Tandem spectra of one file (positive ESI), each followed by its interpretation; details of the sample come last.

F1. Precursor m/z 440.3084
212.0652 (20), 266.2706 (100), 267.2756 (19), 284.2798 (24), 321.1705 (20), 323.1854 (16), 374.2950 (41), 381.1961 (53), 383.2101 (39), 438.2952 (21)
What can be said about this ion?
No confident formula. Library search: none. tR 5.5 min.

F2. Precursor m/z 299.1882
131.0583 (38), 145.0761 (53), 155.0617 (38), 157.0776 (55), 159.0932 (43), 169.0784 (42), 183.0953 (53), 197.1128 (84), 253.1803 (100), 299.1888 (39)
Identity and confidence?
Fragments with one fitting formula: 145.0761 C9H9N2+. No confident formula. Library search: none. tR 5.4 min.

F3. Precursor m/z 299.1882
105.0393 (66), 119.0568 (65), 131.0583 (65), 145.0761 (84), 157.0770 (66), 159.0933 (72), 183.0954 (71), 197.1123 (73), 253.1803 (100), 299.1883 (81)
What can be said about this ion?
Fragments with one fitting formula: 145.0761 C9H9N2+. No confident formula. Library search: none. tR 5.8 min.

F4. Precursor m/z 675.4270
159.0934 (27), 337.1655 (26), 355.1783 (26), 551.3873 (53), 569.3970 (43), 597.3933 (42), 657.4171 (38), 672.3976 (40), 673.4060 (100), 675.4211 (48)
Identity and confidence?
No confident formula. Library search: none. tR 5.4 min.

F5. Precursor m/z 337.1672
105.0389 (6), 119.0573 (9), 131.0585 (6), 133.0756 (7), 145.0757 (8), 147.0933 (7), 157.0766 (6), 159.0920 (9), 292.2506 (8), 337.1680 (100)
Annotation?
Fragments with one fitting formula: 157.0766 C10H9N2+, 145.0757 C9H9N2+, 133.0756 C8H9N2+. No confident formula. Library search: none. tR 5.1 min.

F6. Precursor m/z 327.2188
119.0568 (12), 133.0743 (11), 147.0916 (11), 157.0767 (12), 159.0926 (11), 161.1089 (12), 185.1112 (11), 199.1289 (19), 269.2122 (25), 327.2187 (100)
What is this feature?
No confident formula. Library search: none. tR 5.2 min.

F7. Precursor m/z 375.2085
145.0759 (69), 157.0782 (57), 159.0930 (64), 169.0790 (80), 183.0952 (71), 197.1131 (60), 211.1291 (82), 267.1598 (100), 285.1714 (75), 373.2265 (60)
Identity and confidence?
Fragments with one fitting formula: 145.0759 C9H9N2+. No confident formula. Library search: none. tR 5.2 min.

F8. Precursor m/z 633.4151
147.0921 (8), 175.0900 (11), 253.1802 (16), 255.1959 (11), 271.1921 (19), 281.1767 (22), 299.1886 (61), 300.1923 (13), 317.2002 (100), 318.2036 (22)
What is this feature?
Ion formula probably C40H57O6+. Another ion of the same compound would help confirm this. Some main peaks are unassigned, so the spectrum may be mixed. tR 5.7 min.

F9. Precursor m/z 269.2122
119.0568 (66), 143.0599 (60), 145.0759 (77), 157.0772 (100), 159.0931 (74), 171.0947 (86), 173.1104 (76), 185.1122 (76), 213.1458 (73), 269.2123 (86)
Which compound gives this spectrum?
No confident formula. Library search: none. tR 5.1 min.

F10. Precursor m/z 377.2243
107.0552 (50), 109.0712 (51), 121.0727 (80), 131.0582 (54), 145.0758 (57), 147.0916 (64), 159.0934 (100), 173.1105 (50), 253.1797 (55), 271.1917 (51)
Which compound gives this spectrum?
Fragments with one fitting formula: 145.0758 C9H9N2+. No confident formula. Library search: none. tR 5.4 min.

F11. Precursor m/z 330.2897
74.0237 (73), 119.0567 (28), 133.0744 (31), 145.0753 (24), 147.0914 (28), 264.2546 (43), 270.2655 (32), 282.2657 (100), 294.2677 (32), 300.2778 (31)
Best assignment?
Neutral losses: CH2O to 300.2778, 2 H2O to 294.2677. Fragments with one fitting formula: 74.0237 C2H4NO2+. No confident formula. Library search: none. tR 5.2 min.

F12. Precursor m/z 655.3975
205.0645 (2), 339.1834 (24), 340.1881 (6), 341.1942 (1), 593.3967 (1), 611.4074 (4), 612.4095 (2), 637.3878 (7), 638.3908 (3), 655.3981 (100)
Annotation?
C40H56NaO6+; most likely C40H56O6 as [M+Na]+. No structure assigned. tR 5.8 min.

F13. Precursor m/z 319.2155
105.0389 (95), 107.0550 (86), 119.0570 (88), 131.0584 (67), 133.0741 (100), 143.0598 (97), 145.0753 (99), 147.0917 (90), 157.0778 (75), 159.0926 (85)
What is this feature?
Fragments with one fitting formula: 143.0598 C9H7N2+. No confident formula. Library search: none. tR 5.0 min.

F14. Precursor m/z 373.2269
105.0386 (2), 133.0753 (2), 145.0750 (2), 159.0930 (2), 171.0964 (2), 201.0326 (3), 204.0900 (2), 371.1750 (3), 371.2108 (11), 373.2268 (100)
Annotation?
No confident formula. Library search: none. tR 4.9 min.

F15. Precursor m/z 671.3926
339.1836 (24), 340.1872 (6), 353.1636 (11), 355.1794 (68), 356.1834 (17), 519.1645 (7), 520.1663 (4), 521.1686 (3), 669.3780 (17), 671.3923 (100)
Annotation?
No confident formula. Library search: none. tR 6.1 min.

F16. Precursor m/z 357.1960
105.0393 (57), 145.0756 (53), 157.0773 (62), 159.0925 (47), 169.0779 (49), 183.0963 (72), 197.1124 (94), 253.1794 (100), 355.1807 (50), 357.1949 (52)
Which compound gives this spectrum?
Fragments with one fitting formula: 145.0756 C9H9N2+. No confident formula. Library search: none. tR 5.3 min.

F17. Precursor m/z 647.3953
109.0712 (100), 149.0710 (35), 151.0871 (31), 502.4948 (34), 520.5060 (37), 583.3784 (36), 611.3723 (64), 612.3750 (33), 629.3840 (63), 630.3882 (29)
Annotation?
Neutral losses: H2O to 629.3840, 2 H2O to 611.3723, CH2O2 + H2O to 583.3784. Fragments with one fitting formula: 151.0871 C8H11N2O+. No confident formula. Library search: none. tR 5.9 min.

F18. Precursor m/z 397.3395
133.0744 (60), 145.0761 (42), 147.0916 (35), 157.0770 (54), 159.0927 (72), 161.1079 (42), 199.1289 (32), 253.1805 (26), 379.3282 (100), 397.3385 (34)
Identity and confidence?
Neutral losses: H2O to 379.3282. Fragments with one fitting formula: 161.1079 C10H13N2+, 145.0761 C9H9N2+. No confident formula. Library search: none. tR 5.5 min.

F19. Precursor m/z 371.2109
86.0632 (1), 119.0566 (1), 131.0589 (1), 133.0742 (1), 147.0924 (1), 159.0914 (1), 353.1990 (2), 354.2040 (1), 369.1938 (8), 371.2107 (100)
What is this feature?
Neutral losses: H2O to 353.1990. Ranked ion formulas (unconfirmed): C18H32N2O4P+ (36% of fragment height). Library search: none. tR 5.0 min.

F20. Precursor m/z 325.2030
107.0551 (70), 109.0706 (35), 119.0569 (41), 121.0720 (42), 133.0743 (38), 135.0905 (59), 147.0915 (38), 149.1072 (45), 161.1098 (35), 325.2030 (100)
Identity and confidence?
Fragments with one fitting formula: 149.1072 C9H13N2+. No confident formula. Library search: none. tR 5.0 min.

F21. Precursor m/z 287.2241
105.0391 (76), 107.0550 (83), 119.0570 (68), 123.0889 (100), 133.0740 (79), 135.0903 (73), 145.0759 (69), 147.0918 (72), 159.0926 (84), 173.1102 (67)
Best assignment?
Fragments with one fitting formula: 145.0759 C9H9N2+. No confident formula. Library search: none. tR 5.0 min.

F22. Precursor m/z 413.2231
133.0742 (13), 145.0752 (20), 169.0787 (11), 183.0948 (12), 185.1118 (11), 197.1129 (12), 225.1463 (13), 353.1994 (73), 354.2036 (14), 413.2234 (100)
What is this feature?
No confident formula. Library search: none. tR 5.3 min.

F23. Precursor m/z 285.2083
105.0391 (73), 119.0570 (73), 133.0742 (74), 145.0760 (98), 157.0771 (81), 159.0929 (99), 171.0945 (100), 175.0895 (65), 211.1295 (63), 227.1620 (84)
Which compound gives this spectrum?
Fragments with one fitting formula: 145.0760 C9H9N2+. No confident formula. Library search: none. tR 5.6 min.

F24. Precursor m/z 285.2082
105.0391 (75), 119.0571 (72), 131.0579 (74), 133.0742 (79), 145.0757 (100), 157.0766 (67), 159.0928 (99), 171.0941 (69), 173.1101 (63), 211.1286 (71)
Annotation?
Fragments with one fitting formula: 157.0766 C10H9N2+, 145.0757 C9H9N2+. No confident formula. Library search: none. tR 5.0 min.

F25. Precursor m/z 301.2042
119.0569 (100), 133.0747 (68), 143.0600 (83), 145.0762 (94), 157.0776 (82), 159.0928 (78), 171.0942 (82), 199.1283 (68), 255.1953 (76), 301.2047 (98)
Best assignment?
Fragments with one fitting formula: 145.0762 C9H9N2+. No confident formula. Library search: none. tR 5.9 min.

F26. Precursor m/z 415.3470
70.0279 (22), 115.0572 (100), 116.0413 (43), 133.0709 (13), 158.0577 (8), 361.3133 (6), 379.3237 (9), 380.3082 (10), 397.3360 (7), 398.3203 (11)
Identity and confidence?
Neutral losses: NH3 to 398.3203, H2O + NH3 to 380.3082. No confident formula. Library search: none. tR 5.2 min.

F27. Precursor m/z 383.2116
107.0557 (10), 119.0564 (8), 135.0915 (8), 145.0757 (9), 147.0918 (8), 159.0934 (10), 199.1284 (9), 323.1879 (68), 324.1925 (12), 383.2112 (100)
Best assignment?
Fragments with one fitting formula: 145.0757 C9H9N2+, 135.0915 C8H11N2+. No confident formula. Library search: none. tR 6.0 min.

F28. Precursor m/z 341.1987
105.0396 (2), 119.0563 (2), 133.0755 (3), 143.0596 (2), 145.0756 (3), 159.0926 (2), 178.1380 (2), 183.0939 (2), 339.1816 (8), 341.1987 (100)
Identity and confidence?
Fragments with one fitting formula: 145.0756 C9H9N2+, 133.0755 C8H9N2+. No confident formula. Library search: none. tR 4.9 min.

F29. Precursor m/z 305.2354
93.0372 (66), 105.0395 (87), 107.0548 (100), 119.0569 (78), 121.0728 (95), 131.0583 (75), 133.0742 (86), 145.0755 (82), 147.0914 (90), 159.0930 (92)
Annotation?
No confident formula. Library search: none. tR 5.3 min.

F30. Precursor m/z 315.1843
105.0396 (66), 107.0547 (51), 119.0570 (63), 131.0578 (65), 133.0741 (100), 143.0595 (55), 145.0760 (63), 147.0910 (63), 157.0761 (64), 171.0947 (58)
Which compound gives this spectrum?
Fragments with one fitting formula: 157.0761 C10H9N2+, 145.0760 C9H9N2+. No confident formula. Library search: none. tR 5.5 min.

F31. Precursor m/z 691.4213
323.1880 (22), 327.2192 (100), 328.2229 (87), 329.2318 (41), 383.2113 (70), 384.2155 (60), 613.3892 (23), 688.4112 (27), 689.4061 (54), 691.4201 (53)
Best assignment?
Ion formula probably C42H59O8+. This scan alone may not settle the call. tR 6.0 min.

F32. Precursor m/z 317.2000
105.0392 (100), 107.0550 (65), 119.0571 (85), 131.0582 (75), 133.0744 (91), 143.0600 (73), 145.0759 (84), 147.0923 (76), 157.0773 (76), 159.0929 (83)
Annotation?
Fragments with one fitting formula: 145.0759 C9H9N2+, 143.0600 C9H7N2+. No confident formula. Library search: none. tR 5.4 min.

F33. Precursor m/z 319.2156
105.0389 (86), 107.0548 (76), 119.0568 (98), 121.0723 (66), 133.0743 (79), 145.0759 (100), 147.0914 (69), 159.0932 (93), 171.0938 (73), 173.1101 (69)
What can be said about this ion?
Fragments with one fitting formula: 145.0759 C9H9N2+. No confident formula. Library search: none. tR 5.3 min.

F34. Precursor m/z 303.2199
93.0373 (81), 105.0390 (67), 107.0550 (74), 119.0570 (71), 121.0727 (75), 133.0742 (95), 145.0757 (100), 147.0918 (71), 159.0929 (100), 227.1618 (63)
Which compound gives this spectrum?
No confident formula. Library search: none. tR 5.6 min.

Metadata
Source: Sarcophyton glaucum
Mass spectrometer: maXis
Genotype: clade F
Extract: dichloromethane-methanol (1:1)
Material: soft coral tissue, dried
Latitude and longitude as deposited: 7.27 N, 134.53 E
Method: C18 reverse phase, ESI positive, maXis
Project: Sarcophyton coral samples from Palau
Tags: coral
